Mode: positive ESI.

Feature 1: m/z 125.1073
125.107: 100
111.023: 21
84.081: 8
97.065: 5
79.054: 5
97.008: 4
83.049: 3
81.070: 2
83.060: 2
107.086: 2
Ion formula probably C7H13N2+. Observed at 477 s.

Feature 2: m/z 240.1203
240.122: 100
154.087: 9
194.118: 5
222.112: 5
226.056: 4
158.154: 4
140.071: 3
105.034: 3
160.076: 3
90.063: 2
The ion is C10H19NNaO4+. Another ion of the same compound would help confirm this. Observed at 510 s.

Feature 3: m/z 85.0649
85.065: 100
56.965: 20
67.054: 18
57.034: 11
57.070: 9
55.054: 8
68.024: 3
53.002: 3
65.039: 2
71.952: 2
C5H9O+; most likely C5H8O as [M+H]+. No structure assigned. Observed at 499 s.
Possible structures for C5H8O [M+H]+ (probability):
  Ethyl vinyl ketone, C=CC(=O)CC, p=19%
  4-pentenal, C=CCCC=O, p=4%
  pent-3-en-2-one, CC=CC(C)=O, p=4%
  not listed, p=73%
Annotated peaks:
  55.054 C4H7+ loss of CH2O
  57.034 C3H5O+ loss of C2H4
  57.070 C4H9+ loss of CO
  67.054 C5H7+ loss of H2O
  85.065 precursor

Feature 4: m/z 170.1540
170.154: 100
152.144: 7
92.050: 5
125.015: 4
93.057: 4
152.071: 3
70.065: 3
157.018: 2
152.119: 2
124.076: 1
C10H20NO+; most likely C10H19NO as [M+H]+. No structure assigned. Observed at 313 s.

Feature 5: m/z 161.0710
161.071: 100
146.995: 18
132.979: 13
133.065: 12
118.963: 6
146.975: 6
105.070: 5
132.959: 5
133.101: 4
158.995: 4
Ion formula probably C9H9N2O+. This scan alone may not settle the call. Observed at 225 s.

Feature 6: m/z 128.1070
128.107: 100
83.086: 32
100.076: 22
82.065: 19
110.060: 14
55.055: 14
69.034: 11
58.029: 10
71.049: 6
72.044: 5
C7H14NO+; most likely C7H13NO as [M+H]+. No structure assigned. Observed at 432 s.
Annotated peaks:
  55.055 C4H7+ loss of C3H7NO
  58.029 C2H4NO+ loss of C5H10
  69.034 C4H5O+ loss of C3H9N
  71.049 C4H7O+ loss of C3H7N
  72.044 C3H6NO+ loss of C4H8
  82.065 C5H8N+ loss of C2H6O
  83.086 C6H11+ loss of CH3NO
  100.076 C5H10NO+ loss of C2H4
  128.107 precursor

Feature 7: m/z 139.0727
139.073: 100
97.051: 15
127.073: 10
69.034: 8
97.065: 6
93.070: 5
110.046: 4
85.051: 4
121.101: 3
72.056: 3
Ion formula probably C4H7N6+. This spectrum alone may not be enough to confirm it. Observed at 222 s.

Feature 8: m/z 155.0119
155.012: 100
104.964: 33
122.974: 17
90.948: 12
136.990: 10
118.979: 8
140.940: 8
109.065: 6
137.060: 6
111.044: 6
Reads as iron adduct ion (FeCH11N2O3+). Observed at 424 s.

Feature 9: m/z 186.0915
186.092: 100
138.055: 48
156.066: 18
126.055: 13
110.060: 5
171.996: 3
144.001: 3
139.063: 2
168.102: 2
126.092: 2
Not annotated. Observed at 590 s.

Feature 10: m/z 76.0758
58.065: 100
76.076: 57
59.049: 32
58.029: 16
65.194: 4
C3H10NO+; most likely C3H9NO as [M+H]+. No structure assigned. Likely class: Organonitrogen compounds. Observed at 297 s.
Possible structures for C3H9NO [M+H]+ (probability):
  Alaninol, CC(N)CO, p=34%
  3-Amino-1-propanol, NCCCO, p=6%
  1-Amino-2-propanol, CC(O)CN, p=4%
  not listed, p=56%
Annotated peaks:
  58.065 C3H8N+ loss of H2O
  59.049 C3H7O+ loss of NH3
  76.076 precursor

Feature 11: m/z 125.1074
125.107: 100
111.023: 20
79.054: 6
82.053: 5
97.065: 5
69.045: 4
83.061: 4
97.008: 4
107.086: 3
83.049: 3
Ion formula probably C7H13N2+. Observed at 559 s.

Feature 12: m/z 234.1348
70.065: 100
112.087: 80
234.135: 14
C11H16N5O+; most likely C11H15N5O as [M+H]+. No structure assigned. Observed at 352 s.
Annotated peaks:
  70.065 C4H8N+ loss of C7H8N4O
  112.087 C5H10N3+ loss of C6H6N2O
  234.135 precursor

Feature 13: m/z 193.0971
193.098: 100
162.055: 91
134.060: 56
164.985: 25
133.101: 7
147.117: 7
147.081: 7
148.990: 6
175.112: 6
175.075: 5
C10H13N2O2+; most likely C10H12N2O2 as [M+H]+. No structure assigned. Observed at 536 s.
Annotated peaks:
  134.060 C8H8NO+ loss of C2H5NO
  162.055 C9H8NO2+ loss of CH5N
  193.098 precursor

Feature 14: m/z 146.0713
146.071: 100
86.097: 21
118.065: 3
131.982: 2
Low-mass fragments fit 118.065 C8H8N+, 86.097 C5H12N+. Observed at 215 s.

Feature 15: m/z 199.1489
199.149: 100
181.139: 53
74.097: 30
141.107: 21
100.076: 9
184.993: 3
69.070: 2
Ion formula probably C15H19+. This spectrum alone may not be enough to confirm it. Observed at 268 s.

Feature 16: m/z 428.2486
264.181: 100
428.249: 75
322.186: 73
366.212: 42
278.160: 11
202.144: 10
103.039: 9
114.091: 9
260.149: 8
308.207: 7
Ranked ion formulas (unconfirmed): C18H38NO10+, score 0.81. If C18H38NO10+: peaks explained: 366.212 C16H32NO8+, 322.186 C14H28NO7+, 308.207 C14H30NO6+, 278.160 C12H24NO6+, 264.181 C12H26NO5+, 202.144 C10H20NO3+, 103.039 C4H7O3+. Observed at 540 s.

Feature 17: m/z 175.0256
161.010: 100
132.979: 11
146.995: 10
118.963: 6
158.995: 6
Reads as calcium adduct ion (CaC3H12O4Na+). Observed at 265 s.

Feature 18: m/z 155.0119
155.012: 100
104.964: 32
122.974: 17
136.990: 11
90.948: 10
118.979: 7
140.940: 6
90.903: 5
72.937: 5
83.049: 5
Reads as iron adduct ion (FeCH11N2O3+). Observed at 461 s.

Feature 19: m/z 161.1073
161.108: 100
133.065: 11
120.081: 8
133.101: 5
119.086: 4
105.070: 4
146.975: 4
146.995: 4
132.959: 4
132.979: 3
Ion formula probably C10H13N2+. Observed at 583 s.

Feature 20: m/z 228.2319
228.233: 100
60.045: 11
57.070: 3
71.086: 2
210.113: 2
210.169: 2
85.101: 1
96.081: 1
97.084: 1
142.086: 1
C14H30NO+; most likely C14H29NO as [M+H]+. No structure assigned. Observed at 549 s.
Possible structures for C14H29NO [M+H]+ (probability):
  N-dodecylacetamide, CCCCCCCCCCCCNC(C)=O, p=29%
  not listed, p=71%
Annotated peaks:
  57.070 C4H9+ loss of C10H21NO
  60.045 C2H6NO+ loss of C12H24
  71.086 C5H11+ loss of C9H19NO
  85.101 C6H13+ loss of C8H17NO
  96.081 C6H10N+ loss of C8H20O
  228.233 precursor

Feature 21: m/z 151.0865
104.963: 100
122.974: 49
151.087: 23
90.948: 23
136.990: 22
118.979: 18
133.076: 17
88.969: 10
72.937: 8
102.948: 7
The ion is C8H11N2O+. Another ion of the same compound would help confirm this. Some main peaks are unassigned, so the spectrum may be mixed. Observed at 253 s.

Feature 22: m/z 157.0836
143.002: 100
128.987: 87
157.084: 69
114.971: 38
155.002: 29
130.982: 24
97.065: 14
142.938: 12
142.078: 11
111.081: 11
Not annotated. Observed at 529 s.

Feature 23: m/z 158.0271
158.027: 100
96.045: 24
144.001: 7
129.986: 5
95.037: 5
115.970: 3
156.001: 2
Low-mass fragments fit 96.045 C5H6NO+. Ranked ion formulas (unconfirmed): C6H8NO2S+, score 0.25. Observed at 405 s.

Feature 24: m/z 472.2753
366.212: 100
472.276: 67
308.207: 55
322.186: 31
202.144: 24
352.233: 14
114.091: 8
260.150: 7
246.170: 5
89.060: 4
Ion formula probably C20H42NO11+. Observed at 581 s.
Annotated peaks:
  89.060 C4H9O2+
  114.091 C6H12NO+
  202.144 C10H20NO3+
  246.170 C12H24NO4+
  308.207 C14H30NO6+ loss of C6H12O5
  322.186 C14H28NO7+ loss of C6H14O4
  352.233 C16H34NO7+ loss of C4H8O4
  366.212 C16H32NO8+ loss of C4H10O3
  472.276 precursor

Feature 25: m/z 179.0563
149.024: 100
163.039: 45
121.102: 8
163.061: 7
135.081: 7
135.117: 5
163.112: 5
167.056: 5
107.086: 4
Unassigned. Observed at 407 s.

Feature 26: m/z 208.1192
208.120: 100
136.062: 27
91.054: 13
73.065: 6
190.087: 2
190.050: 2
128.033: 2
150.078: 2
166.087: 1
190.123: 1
Ion formula probably C9H14N5O+. Observed at 502 s.
Annotated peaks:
  73.065 C4H9O+ loss of C5H5N5
  136.062 C5H6N5+ loss of C4H8O
  150.078 C6H8N5+ loss of C3H6O
  208.120 precursor

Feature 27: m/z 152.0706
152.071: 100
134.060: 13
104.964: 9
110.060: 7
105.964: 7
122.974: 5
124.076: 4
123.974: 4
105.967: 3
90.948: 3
The ion is C8H10NO2+. Observed at 537 s.

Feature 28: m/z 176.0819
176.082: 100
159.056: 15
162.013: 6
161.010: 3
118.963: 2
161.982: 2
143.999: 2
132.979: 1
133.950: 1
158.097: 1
C9H10N3O+; most likely C9H9N3O as [M+H]+. No structure assigned. Likely class: Diazanaphthalenes. Observed at 511 s.
Possible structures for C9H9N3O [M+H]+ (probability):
  2-amino-3-methylquinazolin-4-one, Cn1c(N)nc2ccccc2c1=O, p=9%
  Cn1c(N)c2ccccc2nc1=O (in silico), p=3%
  not listed, p=88%
Annotated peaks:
  159.056 C9H7N2O+ loss of NH3
  176.082 precursor

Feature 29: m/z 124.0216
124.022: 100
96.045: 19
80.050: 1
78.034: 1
The ion is C6H6NS+. Another ion of the same compound would help confirm this. Observed at 495 s.

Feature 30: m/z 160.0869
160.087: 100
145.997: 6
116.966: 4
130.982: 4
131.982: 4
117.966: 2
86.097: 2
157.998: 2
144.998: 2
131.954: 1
No annotation. Observed at 553 s.

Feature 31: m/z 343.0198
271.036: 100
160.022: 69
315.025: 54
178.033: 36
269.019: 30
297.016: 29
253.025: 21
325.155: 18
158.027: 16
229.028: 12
Mass differences fit CO to 315.025, CH2O2 to 297.016, C2H2O3 to 269.019. Observed at 250 s.

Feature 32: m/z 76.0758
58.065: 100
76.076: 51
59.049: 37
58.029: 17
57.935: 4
C3H10NO+; most likely C3H9NO as [M+H]+. No structure assigned. Likely class: Organonitrogen compounds. Observed at 442 s.
Possible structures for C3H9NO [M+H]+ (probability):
  Alaninol, CC(N)CO, p=34%
  3-Amino-1-propanol, NCCCO, p=6%
  1-Amino-2-propanol, CC(O)CN, p=4%
  not listed, p=56%
Annotated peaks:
  58.065 C3H8N+ loss of H2O
  59.049 C3H7O+ loss of NH3
  76.076 precursor

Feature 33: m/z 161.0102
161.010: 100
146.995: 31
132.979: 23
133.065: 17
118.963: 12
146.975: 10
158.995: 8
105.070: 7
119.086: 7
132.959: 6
Mass differences fit C2H4 to 132.979, C3H6 to 118.963. Observed at 408 s.

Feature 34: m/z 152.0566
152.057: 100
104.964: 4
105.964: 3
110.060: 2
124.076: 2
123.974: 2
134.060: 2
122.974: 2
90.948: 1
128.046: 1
Ion formula probably C5H6N5O+. This scan alone may not settle the call. Observed at 553 s.

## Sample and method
Instrument: Q Exactive HF
This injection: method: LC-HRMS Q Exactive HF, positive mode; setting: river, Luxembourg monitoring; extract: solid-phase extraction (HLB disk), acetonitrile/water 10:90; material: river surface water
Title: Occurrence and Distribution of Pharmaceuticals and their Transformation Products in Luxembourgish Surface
